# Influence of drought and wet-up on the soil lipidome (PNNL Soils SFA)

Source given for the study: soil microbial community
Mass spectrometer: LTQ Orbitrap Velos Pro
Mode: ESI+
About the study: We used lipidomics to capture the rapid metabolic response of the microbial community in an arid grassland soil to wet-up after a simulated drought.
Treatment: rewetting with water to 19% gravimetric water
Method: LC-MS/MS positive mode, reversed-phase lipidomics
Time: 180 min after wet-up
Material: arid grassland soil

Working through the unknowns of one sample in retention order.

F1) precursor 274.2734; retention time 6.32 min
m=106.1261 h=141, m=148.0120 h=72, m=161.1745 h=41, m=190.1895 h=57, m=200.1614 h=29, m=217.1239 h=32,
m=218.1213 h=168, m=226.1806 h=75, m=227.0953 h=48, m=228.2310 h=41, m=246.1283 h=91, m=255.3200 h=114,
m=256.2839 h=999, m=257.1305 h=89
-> Best ion formula, uncertain: C16H36NO2+. Much of the strong signal is not assigned to this ion.

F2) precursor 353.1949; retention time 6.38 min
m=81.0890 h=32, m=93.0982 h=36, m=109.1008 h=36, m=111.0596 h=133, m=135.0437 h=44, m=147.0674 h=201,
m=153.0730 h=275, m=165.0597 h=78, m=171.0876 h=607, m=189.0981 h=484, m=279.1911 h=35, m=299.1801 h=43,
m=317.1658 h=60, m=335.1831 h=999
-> Composition C19H29O6+; not identified further. This scan alone may not settle the call. Much of the strong signal is not assigned to this ion.

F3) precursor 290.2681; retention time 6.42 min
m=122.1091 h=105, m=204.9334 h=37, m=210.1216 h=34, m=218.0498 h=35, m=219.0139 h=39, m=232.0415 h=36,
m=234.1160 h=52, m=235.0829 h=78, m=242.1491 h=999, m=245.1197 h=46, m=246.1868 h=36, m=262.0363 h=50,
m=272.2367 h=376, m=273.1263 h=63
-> Composition C16H36NO3+; not identified further. This scan alone may not settle the call. Much of the strong signal is not assigned to this ion.

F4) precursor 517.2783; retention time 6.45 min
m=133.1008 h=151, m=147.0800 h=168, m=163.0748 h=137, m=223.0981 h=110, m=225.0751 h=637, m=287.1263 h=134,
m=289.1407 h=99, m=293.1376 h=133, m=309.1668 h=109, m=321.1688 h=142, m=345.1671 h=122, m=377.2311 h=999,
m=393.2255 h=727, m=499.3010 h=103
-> By mass alone: 133.1008 C10H13+. No confident formula. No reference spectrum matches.

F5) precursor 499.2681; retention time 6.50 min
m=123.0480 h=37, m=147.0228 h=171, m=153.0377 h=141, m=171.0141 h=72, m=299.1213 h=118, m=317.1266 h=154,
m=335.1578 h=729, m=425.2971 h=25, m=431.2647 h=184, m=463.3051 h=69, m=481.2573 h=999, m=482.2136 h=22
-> Best ion formula, uncertain: C29H39O7+. This scan alone may not settle the call. Much of the strong signal is not assigned to this ion.

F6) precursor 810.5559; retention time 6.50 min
m=121.0644 h=154 <C8H9O+>, m=131.0700 h=99 <C6H11O3+>, m=133.0856 h=999 <C6H13O3+>, m=147.0800 h=163 <C10H11O+>, m=149.0956 h=79 <C10H13O+>, m=163.1115 h=47 <C11H15O+>,
m=165.0906 h=147 <C10H13O2+>, m=175.0959 h=66 <C8H15O4+>, m=177.1118 h=182 <C8H17O4+>, m=191.1064 h=48 <C12H15O2+>, m=209.1166 h=56 <C12H17O3+>, m=247.2051 h=634 <C17H27O+>,
m=273.2204 h=69 <C19H29O+>, m=291.2312 h=694 <C19H31O2+>
-> Tentatively CCCCCCCCCc1ccc(OCCOCCOCCOCCOCCOCCOCCOCCOCCOCCOCCOCCOCCO)cc1 or a related isomer (C41H76O14, [M+NH4]+). Likely class: Phenol ethers.
Chance of each structure for C41H76O14 [M+NH4]+: CCCCCCCCCc1ccc(OCCOCCOCCOCCOCCOCCOCCOCCOCCOCCOCCOCCOCCO)cc1, p=0.38; CCC(C)CCC(CC)c1ccc(OCCOCCOCCOCCOCCOCCOCCOCCOCCOCCOCCOCCOCCO)cc1, p=0.06; CCCCCCC(C)(C)c1ccc(OCCOCCOCCOCCOCCOCCOCCOCCOCCOCCOCCOCCOCCO)cc1, p=0.05; CCCCCC(C)(CC)c1ccc(OCCOCCOCCOCCOCCOCCOCCOCCOCCOCCOCCOCCOCCO)cc1, p=0.04; not listed, p=0.47

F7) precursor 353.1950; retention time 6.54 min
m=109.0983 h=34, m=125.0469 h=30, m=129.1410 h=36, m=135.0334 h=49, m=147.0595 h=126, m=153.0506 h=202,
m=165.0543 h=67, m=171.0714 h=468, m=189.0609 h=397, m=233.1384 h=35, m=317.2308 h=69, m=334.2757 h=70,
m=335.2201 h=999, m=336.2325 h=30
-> Composition C19H29O6+; not identified further. This scan alone may not settle the call. Much of the strong signal is not assigned to this ion.

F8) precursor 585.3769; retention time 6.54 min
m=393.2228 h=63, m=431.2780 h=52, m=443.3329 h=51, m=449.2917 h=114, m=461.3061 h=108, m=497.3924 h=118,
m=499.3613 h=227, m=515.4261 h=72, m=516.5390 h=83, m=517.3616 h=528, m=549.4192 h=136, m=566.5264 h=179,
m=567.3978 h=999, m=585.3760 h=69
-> Composition C35H53O7+; not identified further. This scan alone may not settle the call. Much of the strong signal is not assigned to this ion.
